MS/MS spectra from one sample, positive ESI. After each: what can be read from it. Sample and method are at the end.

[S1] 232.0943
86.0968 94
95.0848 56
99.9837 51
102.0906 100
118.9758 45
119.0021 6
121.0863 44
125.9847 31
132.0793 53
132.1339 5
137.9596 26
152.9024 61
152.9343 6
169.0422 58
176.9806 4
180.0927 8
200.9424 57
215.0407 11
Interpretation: Unknown. tR 9.6 min.

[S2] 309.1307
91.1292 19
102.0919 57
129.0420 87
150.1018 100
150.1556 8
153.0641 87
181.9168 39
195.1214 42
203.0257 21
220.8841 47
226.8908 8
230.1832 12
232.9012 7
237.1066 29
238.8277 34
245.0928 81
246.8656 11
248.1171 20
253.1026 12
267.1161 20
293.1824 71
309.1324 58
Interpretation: No annotation. tR 9.5 min.

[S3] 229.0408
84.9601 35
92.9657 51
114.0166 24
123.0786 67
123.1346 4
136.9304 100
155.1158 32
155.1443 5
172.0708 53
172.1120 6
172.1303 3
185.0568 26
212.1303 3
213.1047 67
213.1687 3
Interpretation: Not annotated. tR 9.7 min.

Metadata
Organism or sample type: Homo sapiens
Instrument: 6540 Q-TOF LC/MS
Study design: Human MAIT cells from healthy donors were stimulated for 16 h with cytokines (IL-12/IL-18), anti-CD3/CD28 antibodies or both, and compared with unstimulated cells. The study asks how TCR-dependent and TCR-independent stimulation change the intracellular metabolome.
Run details: material: MAIT cells (CD161+ TCR Va7.2+), intracellular extract; treatment: IL-12/IL-18 cytokines; time: 16 h
Study: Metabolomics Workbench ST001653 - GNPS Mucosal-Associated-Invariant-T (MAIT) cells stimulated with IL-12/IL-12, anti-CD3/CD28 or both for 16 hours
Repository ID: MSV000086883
